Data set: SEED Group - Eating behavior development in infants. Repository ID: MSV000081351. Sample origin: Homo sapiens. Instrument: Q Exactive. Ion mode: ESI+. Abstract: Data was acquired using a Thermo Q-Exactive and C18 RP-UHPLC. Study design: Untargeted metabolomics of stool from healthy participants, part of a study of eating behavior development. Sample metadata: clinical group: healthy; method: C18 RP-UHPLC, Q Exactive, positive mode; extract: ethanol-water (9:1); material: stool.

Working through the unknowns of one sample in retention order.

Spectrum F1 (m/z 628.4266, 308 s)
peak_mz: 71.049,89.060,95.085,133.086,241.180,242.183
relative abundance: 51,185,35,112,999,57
assignment: C4H7O+,C4H9O2+,-,-,C14H25O3+,-
ID: C30H62NO12+; most likely C30H58O12 as [M+NH4]+. No structure assigned. Confidence 0.85.

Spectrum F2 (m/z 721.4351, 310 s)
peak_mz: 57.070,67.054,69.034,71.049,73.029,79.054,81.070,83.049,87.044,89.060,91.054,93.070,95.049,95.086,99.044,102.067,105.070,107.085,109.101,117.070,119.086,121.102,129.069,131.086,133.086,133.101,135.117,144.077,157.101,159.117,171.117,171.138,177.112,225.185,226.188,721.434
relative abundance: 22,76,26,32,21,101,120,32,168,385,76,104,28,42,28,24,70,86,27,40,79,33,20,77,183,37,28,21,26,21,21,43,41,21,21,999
assignment: C4H9+,C5H7+,C4H5O+,C4H7O+,C3H5O2+,C6H7+,C6H9+,C5H7O+,C4H7O2+,C4H9O2+,C7H7+,C7H9+,C6H7O+,C7H11+,C5H7O2+,-,C8H9+,C8H11+,C8H13+,C9H9+,C9H11+,C9H13+,C10H9+,C10H11+,-,-,C10H15+,-,C12H13+,C12H15+,C13H15+,C10H19O2+,C8H17O4+,C14H25O2+,-,C34H66NaO14+ (precursor)
ID: C34H66NaO14+; most likely C34H66O14 as [M+Na]+. No structure assigned. Another ion of the same compound would help confirm this. Confidence 0.90.

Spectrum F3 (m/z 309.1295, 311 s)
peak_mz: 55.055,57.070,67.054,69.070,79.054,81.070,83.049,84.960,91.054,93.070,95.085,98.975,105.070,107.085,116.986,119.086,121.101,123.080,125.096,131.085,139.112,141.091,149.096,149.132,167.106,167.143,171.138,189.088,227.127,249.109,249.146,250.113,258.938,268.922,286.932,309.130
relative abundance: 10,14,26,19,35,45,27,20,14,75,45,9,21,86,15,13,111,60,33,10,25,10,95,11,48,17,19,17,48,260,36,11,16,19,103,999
assignment: C4H7+,C4H9+,C5H7+,C5H9+,C6H7+,C6H9+,C5H7O+,-,C7H7+,C7H9+,C7H11+,-,C8H9+,C8H11+,-,C9H11+,C9H13+,C8H11O+,C8H13O+,C10H11+,C9H15O+,-,C10H13O+,C11H17+,C10H15O2+,C11H19O+,C10H19O2+,C10H14NaO2+,C12H19O4+ loss of C2H3NaO2,C12H18NaO4+ loss of C2H4O2,-,-,-,-,-,C14H22NaO6+ (precursor)
ID: C14H22NaO6+; most likely C14H22O6 as [M+Na]+. No structure assigned. Confidence 0.72.

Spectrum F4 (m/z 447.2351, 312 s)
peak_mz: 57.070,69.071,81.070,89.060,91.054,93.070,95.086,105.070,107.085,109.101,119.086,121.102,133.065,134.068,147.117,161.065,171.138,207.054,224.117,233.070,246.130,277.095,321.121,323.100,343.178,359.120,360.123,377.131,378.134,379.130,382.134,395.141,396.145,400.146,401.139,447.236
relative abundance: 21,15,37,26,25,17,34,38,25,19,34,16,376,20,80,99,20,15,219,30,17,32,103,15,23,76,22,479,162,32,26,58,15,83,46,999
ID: Best ion formula, uncertain: C20H40KO8+. Another ion of the same compound would help confirm this.

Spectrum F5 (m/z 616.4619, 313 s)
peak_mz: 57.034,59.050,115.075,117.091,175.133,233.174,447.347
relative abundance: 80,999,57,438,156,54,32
assignment: C3H5O+,C3H7O+,C6H11O2+,C6H13O2+,C9H19O3+,C12H25O4+,-
ID: Likely PPG (10), CC(O)COC(C)COC(C)COC(C)COC(C)COC(C)COC(C)COC(C)COC(C)COC(C)CO (C30H62O11, [M+NH4]+). Class: Organooxygen compounds. Confidence 0.81.
Ranked candidates for C30H62O11 [M+NH4]+: PPG (10), CC(O)COC(C)COC(C)COC(C)COC(C)COC(C)COC(C)COC(C)COC(C)COC(C)CO 81%; CC(O)COC(C)COC(C)COC(C)COC(C)COCC(C)OCC(C)OCC(C)OCC(C)OCC(C)O 6%; other 13%

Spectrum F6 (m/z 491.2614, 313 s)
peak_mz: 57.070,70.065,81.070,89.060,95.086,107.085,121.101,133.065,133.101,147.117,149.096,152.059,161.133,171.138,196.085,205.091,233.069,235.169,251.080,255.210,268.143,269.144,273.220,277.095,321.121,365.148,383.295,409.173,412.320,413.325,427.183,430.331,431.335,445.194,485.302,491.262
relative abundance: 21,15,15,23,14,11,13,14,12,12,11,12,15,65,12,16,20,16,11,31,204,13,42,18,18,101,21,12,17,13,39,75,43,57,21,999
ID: Low-mass fragments fit 171.138 C10H19O2+, 161.133 C12H17+, 147.117 C11H15+, 121.101 C9H13+, 107.085 C8H11+, 95.086 C7H11+, 89.060 C4H9O2+, 81.070 C6H9+, 70.065 C4H8N+, 57.070 C4H9+.

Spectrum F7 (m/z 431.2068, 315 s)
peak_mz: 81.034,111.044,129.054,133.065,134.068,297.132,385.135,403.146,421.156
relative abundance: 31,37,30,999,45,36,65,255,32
assignment: -,-,-,C9H9O+,-,-,-,-,-
ID: C24H31O7+; most likely C24H30O7 as [M+H]+. No structure assigned. Class: Benzene and substituted derivatives. Confidence 0.89.

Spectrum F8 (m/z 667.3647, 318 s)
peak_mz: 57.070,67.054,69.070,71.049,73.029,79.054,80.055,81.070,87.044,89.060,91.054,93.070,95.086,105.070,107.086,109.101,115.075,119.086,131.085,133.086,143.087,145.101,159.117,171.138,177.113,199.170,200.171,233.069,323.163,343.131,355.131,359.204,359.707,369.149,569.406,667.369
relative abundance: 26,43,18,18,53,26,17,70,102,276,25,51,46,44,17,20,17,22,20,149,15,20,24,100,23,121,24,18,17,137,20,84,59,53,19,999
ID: Low-mass fragments fit 159.117 C12H15+, 145.101 C11H13+, 131.085 C10H11+, 119.086 C9H11+, 115.075 C6H11O2+, 109.101 C8H13+, 107.086 C8H11+, 105.070 C8H9+, 95.086 C7H11+, 93.070 C7H9+, 91.054 C7H7+, 89.060 C4H9O2+, 87.044 C4H7O2+, 81.070 C6H9+, 79.054 C6H7+, 73.029 C3H5O2+, 71.049 C4H7O+, 69.070 C5H9+, 67.054 C5H7+, 57.070 C4H9+. Often a marker: 89.060 (polyethylene glycol unit); isomers are possible.
